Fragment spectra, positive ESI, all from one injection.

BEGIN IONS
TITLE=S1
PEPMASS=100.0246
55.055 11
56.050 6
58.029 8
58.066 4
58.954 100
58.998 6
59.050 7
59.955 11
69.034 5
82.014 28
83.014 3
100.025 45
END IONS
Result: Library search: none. Formula: undetermined. Precursor loses H2O to 82.014. Retention time: 5.5 min. CE 40.

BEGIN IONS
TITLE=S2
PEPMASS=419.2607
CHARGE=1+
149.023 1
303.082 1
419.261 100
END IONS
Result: Ion formula probably C19H40NaO8+. This ion alone may not settle the call. Retention time: 5.5 min. CE 40.

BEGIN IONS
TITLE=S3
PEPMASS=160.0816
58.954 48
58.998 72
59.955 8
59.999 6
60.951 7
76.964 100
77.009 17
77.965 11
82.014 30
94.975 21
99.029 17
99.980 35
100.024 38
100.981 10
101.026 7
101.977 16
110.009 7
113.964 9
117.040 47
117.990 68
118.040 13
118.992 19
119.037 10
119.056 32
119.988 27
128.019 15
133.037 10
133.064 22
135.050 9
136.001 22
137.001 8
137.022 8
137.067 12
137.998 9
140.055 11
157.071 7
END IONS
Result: Probably not a sample metabolite as such: magnesium adduct ion, MgC5H14NO3+. Estimated probability 0.57. The spectrum may be mixed. Retention time: 5.7 min. CE 40.

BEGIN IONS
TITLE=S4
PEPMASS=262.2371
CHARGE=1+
57.070 5 C4H9+
58.066 1
70.066 11 C4H8N+
71.086 3 C5H11+
88.076 17 C4H10NO+
102.092 9 C5H12NO+
173.980 1
191.989 1
192.986 1
200.200 45 C12H26NO+ (loss of C2H6O2)
201.204 5
201.974 2
202.971 3
218.984 1
219.984 7
220.982 7
244.228 3 C14H30NO2+ (loss of H2O)
262.237 100 C14H32NO3+ (precursor)
END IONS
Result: [M+H]+ of C14H31NO3; best candidate, uncertain: 2-[2-(2-hydroxyethoxy)ethyl-octylamino]ethanol, CCCCCCCCN(CCO)CCOCCO. Estimated probability 0.69. Retention time: 5.4 min. CE 40.
Candidates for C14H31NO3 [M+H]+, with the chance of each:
0.69 2-[2-(2-hydroxyethoxy)ethyl-octylamino]ethanol, CCCCCCCCN(CCO)CCOCCO
0.31 other

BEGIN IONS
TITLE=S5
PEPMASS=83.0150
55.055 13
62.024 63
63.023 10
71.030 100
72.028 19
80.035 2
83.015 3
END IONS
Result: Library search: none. Formula: undetermined. The spectrum may be mixed. Retention time: 5.3 min. CE 40.

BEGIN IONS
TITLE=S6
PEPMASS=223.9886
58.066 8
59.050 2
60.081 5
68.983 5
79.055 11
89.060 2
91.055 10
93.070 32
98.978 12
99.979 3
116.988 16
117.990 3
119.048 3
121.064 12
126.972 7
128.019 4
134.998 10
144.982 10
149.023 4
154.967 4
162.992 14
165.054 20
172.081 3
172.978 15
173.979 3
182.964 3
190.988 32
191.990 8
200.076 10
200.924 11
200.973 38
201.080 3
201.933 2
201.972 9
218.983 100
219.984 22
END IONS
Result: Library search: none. Formula: undetermined. Retention time: 5.6 min. CE 40.

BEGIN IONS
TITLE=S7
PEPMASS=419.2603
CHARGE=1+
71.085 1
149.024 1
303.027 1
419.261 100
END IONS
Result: The ion is C19H40NaO8+. This ion alone may not settle the call. Retention time: 5.4 min. CE 40.

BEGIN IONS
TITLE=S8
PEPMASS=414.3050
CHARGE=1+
57.034 4
59.050 28 C3H7O+
85.065 2
87.045 8 C4H7O2+
89.060 100 C4H9O2+
90.063 3
103.075 4
117.091 2
119.085 5 C9H11+
129.091 3
147.101 52 C7H15O3+
148.104 3
205.143 25 C10H21O4+
240.951 2
263.183 7
397.279 17 C19H41O8+ (loss of NH3)
398.281 3
END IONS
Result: Ion C19H44NO8+, likely [M+NH4]+ of C19H40O8; structure open. Estimated probability 0.74. Retention time: 5.4 min. CE 40.

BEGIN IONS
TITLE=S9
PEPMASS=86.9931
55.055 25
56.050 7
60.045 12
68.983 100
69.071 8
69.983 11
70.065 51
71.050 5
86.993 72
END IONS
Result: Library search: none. Formula: undetermined. Precursor loses H2O to 68.983. Retention time: 5.3 min. CE 40.

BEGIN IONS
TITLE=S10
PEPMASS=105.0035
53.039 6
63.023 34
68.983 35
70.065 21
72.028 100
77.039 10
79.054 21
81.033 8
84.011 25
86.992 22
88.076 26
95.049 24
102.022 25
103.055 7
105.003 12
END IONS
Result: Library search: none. Formula: undetermined. Precursor loses 2 H2O to 68.983. The spectrum may be mixed. Retention time: 5.6 min. CE 40.

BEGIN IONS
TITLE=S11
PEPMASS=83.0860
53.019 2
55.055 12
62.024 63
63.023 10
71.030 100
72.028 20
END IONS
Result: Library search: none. Formula: undetermined. By mass alone: 55.055 C4H7+. The spectrum may be mixed. Retention time: 5.3 min. CE 40.

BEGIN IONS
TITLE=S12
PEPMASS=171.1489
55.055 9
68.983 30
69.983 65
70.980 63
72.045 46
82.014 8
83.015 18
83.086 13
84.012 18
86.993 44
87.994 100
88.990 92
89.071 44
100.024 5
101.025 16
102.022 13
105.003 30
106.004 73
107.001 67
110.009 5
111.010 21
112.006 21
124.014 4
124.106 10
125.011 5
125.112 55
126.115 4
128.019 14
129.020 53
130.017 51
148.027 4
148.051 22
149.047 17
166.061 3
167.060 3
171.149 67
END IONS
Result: Ion formula probably C9H19N2O+. This spectrum alone may not be enough to confirm it. Some main peaks are unassigned, so the spectrum may be mixed. The spectrum may be mixed. Retention time: 5.3 min. CE 40.

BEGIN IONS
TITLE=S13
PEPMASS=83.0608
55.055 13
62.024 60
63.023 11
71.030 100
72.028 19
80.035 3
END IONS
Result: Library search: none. Formula: undetermined. By mass alone: 55.055 C4H7+. The spectrum may be mixed. Retention time: 5.4 min. CE 40.

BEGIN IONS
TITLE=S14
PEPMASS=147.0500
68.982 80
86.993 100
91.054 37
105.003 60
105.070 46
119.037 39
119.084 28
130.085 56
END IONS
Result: Probably not a sample metabolite as such: magnesium adduct ion, MgC4H11O4+. Estimated probability 0.54. Retention time: 5.5 min. CE 40.

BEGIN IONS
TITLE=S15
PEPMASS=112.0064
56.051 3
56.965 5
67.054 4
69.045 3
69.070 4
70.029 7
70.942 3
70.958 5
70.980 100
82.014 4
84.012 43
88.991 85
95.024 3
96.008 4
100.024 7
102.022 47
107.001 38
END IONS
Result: Probably not a sample metabolite as such: calcium adduct ion, CaC3H6NO+. Estimated probability 0.65. Retention time: 5.6 min. CE 40.

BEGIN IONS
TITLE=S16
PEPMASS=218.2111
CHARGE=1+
57.070 4 C4H9+
70.066 7 C4H8N+
71.086 2 C5H11+
88.076 11 C4H10NO+
102.092 3 C5H12NO+
106.086 7 C4H12NO2+
172.978 1
174.185 1 C10H24NO+ (loss of C2H4O)
190.989 1
200.201 7 C12H26NO+ (loss of H2O)
200.972 1
201.204 1
218.211 100 C12H28NO2+ (precursor)
END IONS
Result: [M+H]+ of C12H27NO2; best candidate, uncertain: 2-[2-hydroxyethyl(octyl)amino]ethanol, CCCCCCCCN(CCO)CCO. Estimated probability 0.60. Retention time: 5.3 min. CE 40.
Candidates, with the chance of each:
0.60 2-[2-hydroxyethyl(octyl)amino]ethanol, CCCCCCCCN(CCO)CCO as [M+H]+
0.07 Dodecanoic acid, CCCCCCCCCCCC(=O)O as [M+NH4]+
0.33 other

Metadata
Organism: Homo sapiens
Acquired on: Thermo Orbitrap Exploris 120
Sample: material: whole blood; method: positive ion mode, C18; chromatography: Reversed phase; ACQUITY UPLC BEH C18 (100 x 2.1mm,1.7um)
Data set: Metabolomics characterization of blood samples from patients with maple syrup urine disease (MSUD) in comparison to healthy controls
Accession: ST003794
